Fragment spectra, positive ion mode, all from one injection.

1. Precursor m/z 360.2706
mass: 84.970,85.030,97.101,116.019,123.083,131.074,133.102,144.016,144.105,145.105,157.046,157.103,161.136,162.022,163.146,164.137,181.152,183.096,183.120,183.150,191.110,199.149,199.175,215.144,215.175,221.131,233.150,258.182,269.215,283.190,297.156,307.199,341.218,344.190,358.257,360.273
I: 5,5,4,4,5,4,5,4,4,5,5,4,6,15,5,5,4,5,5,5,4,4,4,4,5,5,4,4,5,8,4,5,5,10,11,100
Small ions: 97.101 C7H13+, 85.030 C4H5O2+. No formula scored well. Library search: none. Retention time: 4.0 min.

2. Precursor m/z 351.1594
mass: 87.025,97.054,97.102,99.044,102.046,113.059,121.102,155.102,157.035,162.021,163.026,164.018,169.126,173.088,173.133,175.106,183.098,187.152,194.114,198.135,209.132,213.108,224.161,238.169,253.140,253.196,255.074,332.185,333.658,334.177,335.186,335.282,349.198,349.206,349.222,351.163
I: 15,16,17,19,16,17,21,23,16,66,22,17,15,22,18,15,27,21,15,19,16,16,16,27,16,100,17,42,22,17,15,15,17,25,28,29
Small ions: 121.102 C9H13+, 97.102 C7H13+. No formula scored well. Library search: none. Retention time: 4.0 min.

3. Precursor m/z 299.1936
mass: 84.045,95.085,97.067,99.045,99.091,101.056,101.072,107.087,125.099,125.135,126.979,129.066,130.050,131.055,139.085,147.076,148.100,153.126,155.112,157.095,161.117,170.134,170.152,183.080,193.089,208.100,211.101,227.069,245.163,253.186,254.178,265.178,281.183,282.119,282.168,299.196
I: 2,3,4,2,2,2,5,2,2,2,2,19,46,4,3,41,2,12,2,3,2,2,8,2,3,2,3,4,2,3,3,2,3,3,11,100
Likely formula C15H26N2O4 ([M+H]+, ion C15H27N2O4+). Likely class: Carboxylic acids and derivatives. Retention time: 3.9 min.
Fragment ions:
- 84.045: C4H6NO+
- 95.085: C7H11+
- 99.045: C5H7O2+
- 99.091: C5H11N2+
- 101.072: C4H9N2O+ (loss of C11H18O3)
- 107.087: C8H11+ (loss of C7H16N2O4)
- 129.066: C5H9N2O2+ (loss of C10H18O2)
- 130.050: C5H8NO3+ (loss of C10H19NO)
- 139.085: C7H11N2O+ (loss of C8H16O3)
- 147.076: C5H11N2O3+ (loss of C10H16O)
- 153.126: C10H17O+ (loss of C5H10N2O3)
- 161.117: C8H17O3+ (loss of C7H10N2O)
- 170.152: C10H20NO+ (loss of C5H7NO3)
- 245.163: C15H21N2O+ (loss of 3 H2O)
- 282.168: C15H24NO4+ (loss of NH3)
- 299.196: C15H27N2O4+ (precursor)

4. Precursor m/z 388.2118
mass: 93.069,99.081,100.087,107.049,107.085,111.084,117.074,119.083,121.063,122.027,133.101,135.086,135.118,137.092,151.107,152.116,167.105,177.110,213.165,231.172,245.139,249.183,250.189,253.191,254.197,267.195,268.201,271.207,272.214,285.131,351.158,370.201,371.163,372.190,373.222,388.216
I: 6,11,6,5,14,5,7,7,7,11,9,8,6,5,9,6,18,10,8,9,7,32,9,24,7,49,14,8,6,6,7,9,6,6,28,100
Likely formula C19H33NO5S ([M+H]+, ion C19H34NO5S+). A better scan would help confirm this. Retention time: 3.9 min.
Fragment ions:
- 93.069: C7H9+
- 99.081: C6H11O+
- 107.049: C7H7O+
- 107.085: C8H11+
- 117.074: C6H13S+
- 122.027: C3H8NO2S+
- 133.101: C10H13+
- 135.086: C6H15OS+
- 135.118: C10H15+
- 167.105: C10H15O2+
- 213.165: C16H21+ (loss of C3H13NO5S)
- 245.139: C12H21O5+ (loss of C7H13NS)
- 249.183: C16H25O2+ (loss of C3H9NO3S)
- 267.195: C16H27O3+ (loss of C3H7NO2S)
- 271.207: C16H31OS+ (loss of C3H3NO4)
- 285.131: C18H21OS+ (loss of CH13NO4)
- 370.201: C19H32NO4S+ (loss of H2O)
- 388.216: C19H34NO5S+ (precursor)

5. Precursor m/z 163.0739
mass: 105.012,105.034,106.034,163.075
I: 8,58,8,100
Best ion formula, uncertain: C10H11O2+. Possibly formed in the source. Retention time: 4.0 min.
Fragment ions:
- 105.034: C7H5O+ (loss of C3H6O)
- 163.075: C10H11O2+ (precursor)

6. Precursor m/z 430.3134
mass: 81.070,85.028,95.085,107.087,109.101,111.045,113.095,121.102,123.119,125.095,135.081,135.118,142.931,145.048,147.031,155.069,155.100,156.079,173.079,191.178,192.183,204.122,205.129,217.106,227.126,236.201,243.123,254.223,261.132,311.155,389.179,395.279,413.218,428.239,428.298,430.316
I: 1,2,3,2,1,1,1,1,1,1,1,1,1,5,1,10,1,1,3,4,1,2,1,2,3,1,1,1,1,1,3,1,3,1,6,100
Small ions: 135.118 C10H15+, 123.119 C9H15+, 121.102 C9H13+, 107.087 C8H11+. No formula scored well. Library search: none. Retention time: 4.1 min.

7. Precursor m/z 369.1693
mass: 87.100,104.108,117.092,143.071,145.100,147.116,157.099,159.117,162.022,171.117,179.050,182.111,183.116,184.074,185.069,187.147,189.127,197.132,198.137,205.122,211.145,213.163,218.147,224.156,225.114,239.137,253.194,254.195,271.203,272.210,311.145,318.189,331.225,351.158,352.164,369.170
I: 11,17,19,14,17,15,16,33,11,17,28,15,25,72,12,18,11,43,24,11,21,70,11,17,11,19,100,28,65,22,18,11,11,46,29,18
Precursor loses H2O to 351.158. Small ions: 104.108 C5H14NO+. Possible markers: 104.108 (choline). No formula scored well. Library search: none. Retention time: 3.9 min.

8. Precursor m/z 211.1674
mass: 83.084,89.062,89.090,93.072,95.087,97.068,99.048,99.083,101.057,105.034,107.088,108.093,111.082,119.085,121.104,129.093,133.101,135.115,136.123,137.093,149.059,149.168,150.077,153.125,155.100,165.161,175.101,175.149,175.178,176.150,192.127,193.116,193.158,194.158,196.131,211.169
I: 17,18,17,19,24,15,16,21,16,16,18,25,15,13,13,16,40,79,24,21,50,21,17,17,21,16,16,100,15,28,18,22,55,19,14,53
Best ion formula, uncertain: C13H23O2+. Retention time: 3.9 min.

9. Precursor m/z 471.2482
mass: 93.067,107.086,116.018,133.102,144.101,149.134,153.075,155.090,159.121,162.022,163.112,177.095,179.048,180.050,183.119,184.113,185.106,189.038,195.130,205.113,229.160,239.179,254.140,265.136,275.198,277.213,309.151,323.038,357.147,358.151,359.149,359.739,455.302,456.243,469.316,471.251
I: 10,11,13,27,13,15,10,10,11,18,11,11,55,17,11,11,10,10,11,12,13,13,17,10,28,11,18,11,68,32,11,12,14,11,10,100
Small ions: 149.134 C11H17+, 107.086 C8H11+. No formula scored well. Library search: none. Retention time: 4.0 min.

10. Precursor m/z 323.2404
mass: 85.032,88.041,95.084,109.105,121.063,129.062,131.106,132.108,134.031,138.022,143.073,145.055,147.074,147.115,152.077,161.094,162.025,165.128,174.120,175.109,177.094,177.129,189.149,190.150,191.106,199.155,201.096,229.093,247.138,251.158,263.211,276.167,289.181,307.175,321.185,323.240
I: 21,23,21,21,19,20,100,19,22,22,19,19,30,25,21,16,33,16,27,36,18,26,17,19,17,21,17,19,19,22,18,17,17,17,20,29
Best ion formula, uncertain: C16H35O6+. This spectrum alone may not be enough to confirm it. Much of the strong signal is not assigned to this ion. Retention time: 3.9 min.

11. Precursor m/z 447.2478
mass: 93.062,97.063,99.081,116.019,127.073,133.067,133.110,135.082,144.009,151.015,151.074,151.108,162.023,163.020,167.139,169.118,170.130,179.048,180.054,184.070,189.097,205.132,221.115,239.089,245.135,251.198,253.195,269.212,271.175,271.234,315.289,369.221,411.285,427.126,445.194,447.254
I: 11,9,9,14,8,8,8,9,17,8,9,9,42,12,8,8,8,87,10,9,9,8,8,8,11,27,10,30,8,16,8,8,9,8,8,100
Likely formula C21H38N2O6S ([M+H]+, ion C21H39N2O6S+). Likely class: Carboxylic acids and derivatives. A better scan would help confirm this. Retention time: 4.0 min.
Fragment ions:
- 97.063: C6H9O+
- 99.081: C6H11O+
- 135.082: C9H11O+
- 151.074: C9H11O2+
- 151.108: C5H15N2O3+
- 162.023: C5H8NO3S+
- 163.020: C9H7OS+
- 205.132: C12H17N2O+
- 253.195: C19H25+ (loss of C2H14N2O6S)
- 269.212: C16H29O3+ (loss of C5H10N2O3S)
- 271.175: C15H27O2S+ (loss of C6H12N2O4)
- 315.289: C19H39O3+ (loss of C2N2O3S)
- 369.221: C19H33N2O3S+ (loss of C2H6O3)
- 447.254: C21H39N2O6S+ (precursor)

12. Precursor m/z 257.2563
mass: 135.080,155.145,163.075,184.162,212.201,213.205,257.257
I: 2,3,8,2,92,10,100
Best ion formula, uncertain: C15H33N2O+. A better scan would help confirm this. Retention time: 4.0 min.
Ranked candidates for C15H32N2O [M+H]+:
- N-[3-(dimethylamino)propyl]decanamide, CCCCCCCCCC(=O)NCCCN(C)C, p=0.05
- N-[3-(ethylamino)propyl]decanamide, CCCCCCCCCC(=O)NCCCNCC, p=0.04
- N-[2-(dimethylamino)ethyl]undecanamide, CCCCCCCCCCC(=O)NCCN(C)C, p=0.03
- something else, p=0.88
Fragment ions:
- 212.201: C13H26NO+ (loss of C2H7N)
- 257.257: C15H33N2O+ (precursor)

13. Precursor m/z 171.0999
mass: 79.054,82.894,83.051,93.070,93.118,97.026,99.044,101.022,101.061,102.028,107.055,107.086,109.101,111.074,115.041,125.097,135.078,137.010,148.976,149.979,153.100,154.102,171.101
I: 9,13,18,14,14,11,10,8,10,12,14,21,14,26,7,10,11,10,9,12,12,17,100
Composition C9H15O3+; not identified further. A better scan would help confirm this. Retention time: 4.1 min.

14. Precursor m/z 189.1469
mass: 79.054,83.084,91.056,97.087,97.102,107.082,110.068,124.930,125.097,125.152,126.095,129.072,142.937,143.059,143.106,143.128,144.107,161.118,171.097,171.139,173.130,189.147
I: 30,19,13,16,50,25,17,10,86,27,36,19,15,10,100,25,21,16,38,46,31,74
Likely formula C10H20O3 ([M+H]+, ion C10H21O3+). A better scan would help confirm this. Retention time: 4.0 min.
Ranked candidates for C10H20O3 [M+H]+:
- r-ethyl-3-hydroxyoctanoate, CCCCCC(O)CC(=O)OCC, p=0.25
- ethyl 8-hydroxyoctanoate, CCOC(=O)CCCCCCCO, p=0.08
- CCOC(=O)CCC(C)CC(C)O (in silico), p=0.03
- something else, p=0.64
Fragment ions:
- 79.054: C6H7+ (loss of C4H14O3)
- 83.084: C6H11+ (loss of C4H10O3)
- 91.056: C7H7+ (loss of C3H14O3)
- 97.102: C7H13+ (loss of C3H8O3)
- 125.097: C8H13O+ (loss of C2H8O2)
- 143.106: C8H15O2+ (loss of C2H6O)
- 161.118: C8H17O3+ (loss of C2H4)
- 171.139: C10H19O2+ (loss of H2O)
- 189.147: C10H21O3+ (precursor)

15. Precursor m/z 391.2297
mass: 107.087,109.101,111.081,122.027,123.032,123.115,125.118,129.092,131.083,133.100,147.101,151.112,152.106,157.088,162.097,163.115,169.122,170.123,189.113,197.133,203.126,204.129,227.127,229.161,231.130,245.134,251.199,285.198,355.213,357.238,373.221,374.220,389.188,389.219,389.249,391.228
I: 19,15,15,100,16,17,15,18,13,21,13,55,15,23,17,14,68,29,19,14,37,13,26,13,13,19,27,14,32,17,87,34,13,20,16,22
Composition C19H35O8+; not identified further. Likely class: Fatty Acyls. A better scan would help confirm this. Retention time: 3.9 min.
Fragment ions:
- 107.087: C8H11+
- 109.101: C8H13+
- 111.081: C7H11O+
- 129.092: C7H13O2+
- 133.100: C10H13+
- 147.101: C7H15O3+
- 151.112: C10H15O+
- 169.122: C10H17O2+
- 189.113: C9H17O4+
- 197.133: C15H17+ (loss of C4H18O8)
- 203.126: C10H19O4+ (loss of C9H16O4)
- 227.127: C12H19O4+ (loss of C7H16O4)
- 229.161: C16H21O+ (loss of C3H14O7)
- 251.199: C16H27O2+ (loss of C3H8O6)
- 355.213: C19H31O6+ (loss of 2 H2O)
- 373.221: C19H33O7+ (loss of H2O)

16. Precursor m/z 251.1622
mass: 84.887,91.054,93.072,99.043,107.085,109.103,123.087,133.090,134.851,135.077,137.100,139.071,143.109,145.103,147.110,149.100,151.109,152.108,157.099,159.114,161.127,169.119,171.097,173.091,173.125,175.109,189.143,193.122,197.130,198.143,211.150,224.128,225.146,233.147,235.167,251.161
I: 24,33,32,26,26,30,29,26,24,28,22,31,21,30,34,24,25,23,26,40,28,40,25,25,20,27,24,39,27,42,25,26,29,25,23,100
Best ion formula, uncertain: C15H23O3+. A better scan would help confirm this. Much of the strong signal is not assigned to this ion. Retention time: 4.0 min.

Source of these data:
Source: Homo sapiens
Acquired on: maXis
Preparation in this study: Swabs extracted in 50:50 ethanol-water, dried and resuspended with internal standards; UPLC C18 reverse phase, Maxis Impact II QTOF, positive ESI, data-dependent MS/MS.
Sample metadata: time: Week 3; clinical group: healthy; method: reverse phase C18, positive ESI, Maxis Impact II; material: skin swab, armpit
Title: Lululemon clothes study
Tags: clothes, beauty
Repository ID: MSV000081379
